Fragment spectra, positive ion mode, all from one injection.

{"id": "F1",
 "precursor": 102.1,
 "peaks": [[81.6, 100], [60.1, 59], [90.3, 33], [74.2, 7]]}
Tentative composition C5H12NO+. A better scan would help confirm this. Retention time: 2141 s. Collision energy 35.

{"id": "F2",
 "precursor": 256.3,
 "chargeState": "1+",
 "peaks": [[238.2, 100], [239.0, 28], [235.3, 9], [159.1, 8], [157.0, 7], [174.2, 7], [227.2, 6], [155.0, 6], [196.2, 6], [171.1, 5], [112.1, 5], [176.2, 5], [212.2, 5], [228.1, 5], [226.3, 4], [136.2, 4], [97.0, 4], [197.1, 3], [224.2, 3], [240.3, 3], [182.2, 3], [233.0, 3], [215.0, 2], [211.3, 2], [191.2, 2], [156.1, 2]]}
Tentative composition C17H38N+. A better scan would help confirm this. Retention time: 2228 s. Collision energy 35.

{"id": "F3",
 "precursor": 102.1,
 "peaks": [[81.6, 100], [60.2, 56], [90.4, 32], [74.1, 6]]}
Tentative composition C5H12NO+. A better scan would help confirm this. Retention time: 2173 s. Collision energy 35.

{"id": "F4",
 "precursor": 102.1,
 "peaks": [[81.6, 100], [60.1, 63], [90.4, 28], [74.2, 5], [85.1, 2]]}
Tentative composition C5H12NO+. A better scan would help confirm this. Retention time: 2153 s. Collision energy 35.

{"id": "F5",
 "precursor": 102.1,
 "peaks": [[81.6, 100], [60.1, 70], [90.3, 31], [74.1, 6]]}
The ion is C5H12NO+. A better scan would help confirm this. Retention time: 2189 s. Collision energy 35.

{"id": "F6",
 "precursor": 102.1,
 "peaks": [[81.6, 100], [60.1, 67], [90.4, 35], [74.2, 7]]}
Tentative composition C5H12NO+. A better scan would help confirm this. Retention time: 2137 s. Collision energy 35.

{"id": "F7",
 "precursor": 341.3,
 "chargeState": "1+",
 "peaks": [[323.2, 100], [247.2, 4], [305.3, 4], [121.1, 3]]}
Tentative composition C20H37O2S+. A better scan would help confirm this. Retention time: 2266 s. Collision energy 35.

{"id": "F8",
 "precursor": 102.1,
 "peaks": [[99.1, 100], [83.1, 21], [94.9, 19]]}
Tentative composition C5H12NO+. A better scan would help confirm this. Retention time: 2163 s. Collision energy 35.

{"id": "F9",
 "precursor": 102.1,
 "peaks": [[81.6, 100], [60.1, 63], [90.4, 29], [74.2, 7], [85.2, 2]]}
Tentative composition C5H12NO+. A better scan would help confirm this. Retention time: 2130 s. Collision energy 35.

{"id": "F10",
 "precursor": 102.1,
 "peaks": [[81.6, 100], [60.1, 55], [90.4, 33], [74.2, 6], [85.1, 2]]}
Tentative composition C5H12NO+. A better scan would help confirm this. Retention time: 2148 s. Collision energy 35.

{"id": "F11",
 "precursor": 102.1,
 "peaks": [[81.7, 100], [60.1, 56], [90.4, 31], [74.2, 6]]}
Tentative composition C5H12NO+. A better scan would help confirm this. Retention time: 2144 s. Collision energy 35.

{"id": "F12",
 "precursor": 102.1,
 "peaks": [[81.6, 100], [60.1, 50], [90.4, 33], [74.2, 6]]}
Tentative composition C5H12NO+. A better scan would help confirm this. Retention time: 2254 s. Collision energy 35.

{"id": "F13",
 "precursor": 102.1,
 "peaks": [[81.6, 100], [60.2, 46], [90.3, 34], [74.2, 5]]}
Tentative composition C5H12NO+. A better scan would help confirm this. Retention time: 2249 s. Collision energy 35.

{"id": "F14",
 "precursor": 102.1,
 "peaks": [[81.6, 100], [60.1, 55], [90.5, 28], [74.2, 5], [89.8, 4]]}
Tentative composition C5H12NO+. A better scan would help confirm this. Retention time: 2186 s. Collision energy 35.

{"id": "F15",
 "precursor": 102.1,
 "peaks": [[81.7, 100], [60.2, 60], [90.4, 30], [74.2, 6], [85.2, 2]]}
The ion is C5H12NO+. A better scan would help confirm this. Retention time: 2191 s. Collision energy 35.

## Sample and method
Listed for the study as a whole: Physcomitrium patens, blank sample
Mass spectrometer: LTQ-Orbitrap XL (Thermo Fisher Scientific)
Run details: strain: Gransden; organism: Physcomitrium patens; tissue: gametophore; treatment: 18O treatment
Study: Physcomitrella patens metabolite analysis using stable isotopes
